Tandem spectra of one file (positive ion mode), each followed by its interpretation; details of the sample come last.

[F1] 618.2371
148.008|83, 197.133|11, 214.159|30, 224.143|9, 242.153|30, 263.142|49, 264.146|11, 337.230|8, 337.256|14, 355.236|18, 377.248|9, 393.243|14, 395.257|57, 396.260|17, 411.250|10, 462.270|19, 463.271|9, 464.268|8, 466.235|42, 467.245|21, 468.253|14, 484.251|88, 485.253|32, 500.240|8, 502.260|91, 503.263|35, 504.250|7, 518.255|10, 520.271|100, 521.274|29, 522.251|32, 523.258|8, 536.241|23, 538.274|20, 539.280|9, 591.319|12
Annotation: Ion formula probably C26H45NNaO10S2+. Estimated probability 0.69. Retention 256 s.
Ranked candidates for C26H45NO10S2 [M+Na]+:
  3-Sulfocholyltaurine, CC(CCC(=O)NCCS(=O)(=O)O)C1CCC2C3C(O)CC4CC(OS(=O)(=O)O)CCC4(C)C3CC(O)C12C (20%)
  none of these (80%)
Fragment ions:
  m/z 148.008 C4H6NO3S+
  m/z 224.143 C14H19NNa+
  m/z 242.153 C14H21NNaO+
  m/z 355.236 C16H35O8+
  m/z 466.235 C21H40NO6S2+
  m/z 500.240 C21H42NO8S2+
  m/z 504.250 C24H42NO6S2+
  m/z 522.251 C25H41NNaO7S+ (loss of CH4O3S)
  m/z 536.241 C24H42NO8S2+ (loss of C2H3NaO2)

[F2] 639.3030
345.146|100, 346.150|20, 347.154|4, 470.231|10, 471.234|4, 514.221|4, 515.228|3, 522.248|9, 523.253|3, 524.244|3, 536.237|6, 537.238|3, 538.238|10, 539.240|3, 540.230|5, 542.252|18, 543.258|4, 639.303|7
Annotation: Ion formula probably C33H43N4O9+. This scan alone may not settle the call. Estimated probability 0.72. Retention 257 s.
Fragment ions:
  m/z 345.146 C18H21N2O5+
  m/z 470.231 C25H32N3O6+
  m/z 538.238 C32H32N3O5+
  m/z 542.252 C28H36N3O8+ (loss of C5H7NO)
  m/z 639.303 precursor

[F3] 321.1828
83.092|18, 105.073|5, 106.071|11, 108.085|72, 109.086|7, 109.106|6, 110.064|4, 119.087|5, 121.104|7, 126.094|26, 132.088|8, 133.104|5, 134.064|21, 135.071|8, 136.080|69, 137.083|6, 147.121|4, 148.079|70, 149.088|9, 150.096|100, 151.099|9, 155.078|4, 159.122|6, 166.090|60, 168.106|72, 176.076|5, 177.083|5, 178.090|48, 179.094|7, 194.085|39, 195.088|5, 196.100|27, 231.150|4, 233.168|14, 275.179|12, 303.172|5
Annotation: Precursor loses CH2O2 to 275.179. No formula scored well. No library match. Retention 251 s.

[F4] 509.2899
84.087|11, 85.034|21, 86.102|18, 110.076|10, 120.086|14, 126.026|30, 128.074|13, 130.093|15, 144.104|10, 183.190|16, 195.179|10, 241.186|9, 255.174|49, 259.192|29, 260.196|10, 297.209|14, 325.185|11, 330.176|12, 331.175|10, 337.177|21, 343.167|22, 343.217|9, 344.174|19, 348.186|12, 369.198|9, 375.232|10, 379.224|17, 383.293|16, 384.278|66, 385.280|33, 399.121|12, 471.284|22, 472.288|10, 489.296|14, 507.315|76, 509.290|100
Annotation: Ion C23H45N2O8S+, likely [M+H]+ of C23H44N2O8S; structure open. This scan alone may not settle the call. Estimated probability 0.86. Retention 262 s.
Ranked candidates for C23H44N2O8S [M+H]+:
  C[N+](C)(C)CC(CC(=O)[O-])OC(=O)CCCCCCCCCCCCC(=O)NCCS(=O)(=O)O (in silico) (18%)
  none of these (82%)
Fragment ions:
  m/z 120.086 C5H14NS+
  m/z 144.104 C7H14NO2+
  m/z 259.192 C14H27O4+
  m/z 297.209 C17H29O4+
  m/z 325.185 C14H29O8+
  m/z 330.176 C16H28NO4S+
  m/z 348.186 C16H30NO5S+
  m/z 369.198 C16H33O7S+
  m/z 379.224 C20H31N2O5+
  m/z 383.293 C21H39N2O4+
  m/z 384.278 C21H38NO5+
  m/z 385.280 C22H41O3S+
  m/z 509.290 precursor

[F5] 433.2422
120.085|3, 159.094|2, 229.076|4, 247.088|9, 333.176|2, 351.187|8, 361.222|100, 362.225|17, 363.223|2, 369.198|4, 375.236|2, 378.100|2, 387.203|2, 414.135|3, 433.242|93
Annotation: Ion formula probably C19H38NaO9+. Estimated probability 0.86. Retention 257 s.
Ranked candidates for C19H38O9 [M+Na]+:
  CCCCOCCOCCOCCOCCOCCOCCOCCC(=O)O (23%)
  none of these (77%)

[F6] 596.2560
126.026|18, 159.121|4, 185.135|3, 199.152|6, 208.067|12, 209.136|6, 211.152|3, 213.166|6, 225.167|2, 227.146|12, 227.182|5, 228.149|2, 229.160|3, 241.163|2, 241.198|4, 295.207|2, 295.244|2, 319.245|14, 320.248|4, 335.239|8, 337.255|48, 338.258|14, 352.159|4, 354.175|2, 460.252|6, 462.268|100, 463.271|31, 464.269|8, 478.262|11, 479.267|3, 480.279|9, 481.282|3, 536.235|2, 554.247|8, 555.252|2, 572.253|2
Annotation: [M+H]+ of C26H45NO10S2; a weak lead is 3-Sulfocholyltaurine, CC(CCC(=O)NCCS(=O)(=O)O)C1CCC2C3C(O)CC4CC(OS(=O)(=O)O)CCC4(C)C3CC(O)C12C or something close to it. Likely class: Steroids and steroid derivatives. Estimated probability 0.52. Retention 253 s.
Ranked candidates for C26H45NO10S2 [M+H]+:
  3-Sulfocholyltaurine, CC(CCC(=O)NCCS(=O)(=O)O)C1CCC2C3C(O)CC4CC(OS(=O)(=O)O)CCC4(C)C3CC(O)C12C (40%)
  CC(CCC(=O)NCCS(=O)(=O)O)C1CCC2C3C(OS(=O)(=O)O)CC4CC(O)CCC4(C)C3CC(O)C12C (13%)
  CC(CCC(=O)NCCS(=O)(=O)O)C1CCC2C3C(OS(=O)(=O)O)C(O)C4CC(O)CCC4(C)C3CCC12C (6%)
  none of these (41%)
Fragment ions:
  m/z 199.152 C12H23S+
  m/z 208.067 C7H14NO4S+
  m/z 213.166 C16H21+
  m/z 227.182 C17H23+
  m/z 335.239 C24H31O+
  m/z 554.247 C24H44NO9S2+ (loss of C2H2O)

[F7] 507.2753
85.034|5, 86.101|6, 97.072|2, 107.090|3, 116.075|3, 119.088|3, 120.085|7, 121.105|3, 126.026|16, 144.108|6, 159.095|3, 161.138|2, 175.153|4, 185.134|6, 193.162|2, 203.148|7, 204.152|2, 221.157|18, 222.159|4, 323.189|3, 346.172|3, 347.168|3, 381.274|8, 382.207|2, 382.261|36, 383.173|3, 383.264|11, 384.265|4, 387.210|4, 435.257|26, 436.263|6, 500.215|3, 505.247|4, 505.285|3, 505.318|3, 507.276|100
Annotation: Ion formula probably C23H43N2O8S+. Estimated probability 0.51. Retention 252 s.
Fragment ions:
  m/z 119.088 C6H15S+
  m/z 120.085 C5H14NS+
  m/z 159.095 C7H15N2S+
  m/z 161.138 C9H21S+
  m/z 185.134 C14H17+
  m/z 193.162 C13H21O+
  m/z 203.148 C11H23OS+
  m/z 346.172 C16H28NO5S+
  m/z 382.207 C20H32NO4S+
  m/z 383.173 C16H31O8S+
  m/z 435.257 C20H39N2O6S+ (loss of C3H4O2)
  m/z 507.276 precursor

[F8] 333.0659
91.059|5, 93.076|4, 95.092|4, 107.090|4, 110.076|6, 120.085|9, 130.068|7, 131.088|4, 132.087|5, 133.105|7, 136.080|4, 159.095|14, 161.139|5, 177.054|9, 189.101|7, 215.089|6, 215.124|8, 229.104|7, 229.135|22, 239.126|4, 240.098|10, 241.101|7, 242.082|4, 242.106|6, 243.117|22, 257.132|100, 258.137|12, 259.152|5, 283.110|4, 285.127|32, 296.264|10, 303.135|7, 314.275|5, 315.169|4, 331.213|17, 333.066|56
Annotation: Ion formula probably C12H14N4NaO4S+. This scan alone may not settle the call. Some main peaks are unassigned, so the spectrum may be mixed. Retention 246 s.

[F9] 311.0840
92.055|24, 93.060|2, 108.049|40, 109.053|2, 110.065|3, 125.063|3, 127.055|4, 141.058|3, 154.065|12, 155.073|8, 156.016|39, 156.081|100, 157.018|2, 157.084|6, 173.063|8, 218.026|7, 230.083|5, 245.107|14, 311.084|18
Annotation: [M+H]+ of C12H14N4O4S, probably Sulfadimethoxine, COc1cc(NS(=O)(=O)c2ccc(N)cc2)nc(OC)n1. Likely class: Benzene and substituted derivatives. Estimated probability 0.79. Retention 246 s.
Ranked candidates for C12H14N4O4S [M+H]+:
  Sulfadimethoxine, COc1cc(NS(=O)(=O)c2ccc(N)cc2)nc(OC)n1 (79%)
  sulphamoprine, COc1cc(OC)nc(NS(=O)(=O)c2ccc(N)cc2)n1 (9%)
  Sulfadoxine, COc1ncnc(NS(=O)(=O)c2ccc(N)cc2)c1OC (5%)
  none of these (7%)
Fragment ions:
  m/z 92.055 C3H10NS+
  m/z 108.049 C3H10NOS+
  m/z 127.055 C10H7+
  m/z 156.081 C11H10N+
  m/z 245.107 C12H13N4O2+ (loss of H2O2S)
  m/z 311.084 precursor

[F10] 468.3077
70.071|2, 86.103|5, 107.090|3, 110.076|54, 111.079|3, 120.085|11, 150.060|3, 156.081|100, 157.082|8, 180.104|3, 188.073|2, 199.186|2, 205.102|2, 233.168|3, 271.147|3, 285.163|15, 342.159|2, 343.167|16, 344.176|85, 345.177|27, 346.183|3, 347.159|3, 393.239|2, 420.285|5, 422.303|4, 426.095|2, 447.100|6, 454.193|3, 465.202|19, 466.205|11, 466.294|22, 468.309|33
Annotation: Ion formula probably C24H42N3O6+. This scan alone may not settle the call. Some main peaks are unassigned, so the spectrum may be mixed. Retention 247 s.

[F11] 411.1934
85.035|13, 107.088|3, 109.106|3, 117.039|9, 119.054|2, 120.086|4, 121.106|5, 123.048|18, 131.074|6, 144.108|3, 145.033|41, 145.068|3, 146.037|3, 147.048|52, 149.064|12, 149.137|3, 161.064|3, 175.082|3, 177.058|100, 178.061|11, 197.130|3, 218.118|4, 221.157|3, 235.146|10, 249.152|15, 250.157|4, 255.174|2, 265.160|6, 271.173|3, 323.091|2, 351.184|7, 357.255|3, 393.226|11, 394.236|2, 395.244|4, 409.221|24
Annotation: Composition C23H27N2O5+; not identified further. This scan alone may not settle the call. Retention 256 s.

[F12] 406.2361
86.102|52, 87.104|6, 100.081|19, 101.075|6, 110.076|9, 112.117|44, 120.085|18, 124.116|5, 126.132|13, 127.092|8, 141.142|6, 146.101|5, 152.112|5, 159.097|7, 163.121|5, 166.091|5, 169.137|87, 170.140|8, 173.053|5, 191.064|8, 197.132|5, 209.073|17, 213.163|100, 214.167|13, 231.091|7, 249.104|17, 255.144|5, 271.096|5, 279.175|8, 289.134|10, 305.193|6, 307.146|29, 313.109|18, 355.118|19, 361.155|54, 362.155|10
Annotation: Ion formula probably C21H32N3O5+. This scan alone may not settle the call. Some main peaks are unassigned, so the spectrum may be mixed. Retention 245 s.

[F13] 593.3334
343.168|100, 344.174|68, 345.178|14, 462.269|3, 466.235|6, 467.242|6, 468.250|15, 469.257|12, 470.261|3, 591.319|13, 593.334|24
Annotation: Ion C33H45N4O6+, likely [M+H]+ of C33H44N4O6; structure open. Likely class: Tetrapyrroles and derivatives. Estimated probability 0.88. Retention 261 s.
Ranked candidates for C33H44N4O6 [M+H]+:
  CCC1=C(C)C(=O)NC1CC1=NC(=Cc2[nH]c(CC3NC(=O)C(CC)C3C)c(C)c2CCC(=O)O)C(CCC(=O)O)=C1C (in silico) (12%)
  CCC=C(C)C(Cc1[nH]c(C=C2N=C(CC3NC(=O)C(C)=C3CC)C(C)=C2CCC(=O)O)c(CCC(=O)O)c1C)NC=O (4%)
  none of these (84%)
Fragment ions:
  m/z 343.168 C19H23N2O4+
  m/z 466.235 C26H32N3O5+
  m/z 467.242 C28H35O6+
  m/z 468.250 C26H34N3O5+
  m/z 593.334 precursor

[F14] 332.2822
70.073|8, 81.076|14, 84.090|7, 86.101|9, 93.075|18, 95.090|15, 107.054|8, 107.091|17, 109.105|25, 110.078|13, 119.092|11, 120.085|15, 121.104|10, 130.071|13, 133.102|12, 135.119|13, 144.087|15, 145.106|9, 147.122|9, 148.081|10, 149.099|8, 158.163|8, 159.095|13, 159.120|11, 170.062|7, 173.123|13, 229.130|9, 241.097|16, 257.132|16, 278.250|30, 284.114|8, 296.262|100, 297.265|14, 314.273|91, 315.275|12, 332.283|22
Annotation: Ion formula probably C18H38NO4+. Retention 243 s.

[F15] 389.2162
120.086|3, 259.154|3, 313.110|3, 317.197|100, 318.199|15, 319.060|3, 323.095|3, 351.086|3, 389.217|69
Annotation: Ion C17H34NaO8+, likely [M+Na]+ of C17H34O8; structure open. This scan alone may not settle the call. Estimated probability 0.76. Retention 249 s.
Ranked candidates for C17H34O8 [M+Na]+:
  CCCCOCCOCCOCCOCCOCCOCCC(=O)O (23%)
  none of these (77%)

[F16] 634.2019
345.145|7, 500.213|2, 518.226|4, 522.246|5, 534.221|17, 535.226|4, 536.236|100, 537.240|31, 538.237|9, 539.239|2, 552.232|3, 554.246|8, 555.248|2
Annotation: Ion formula probably C34H28N5O8+. Another ion of the same compound would help confirm this. Some main peaks are unassigned, so the spectrum may be mixed. Retention 253 s.

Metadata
Source: Mus musculus
Mass spectrometer: impact
Study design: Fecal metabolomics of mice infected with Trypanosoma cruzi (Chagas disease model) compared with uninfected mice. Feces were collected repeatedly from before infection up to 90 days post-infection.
Sample metadata: latitude and longitude as deposited: 32.84 N, 117.26 W; method: LC-MS C18 positive ESI, maXis Impact; extract: 50% methanol; health: healthy; infection phase: post; material: feces; treatment: uninfected control; time: day 24 post-infection
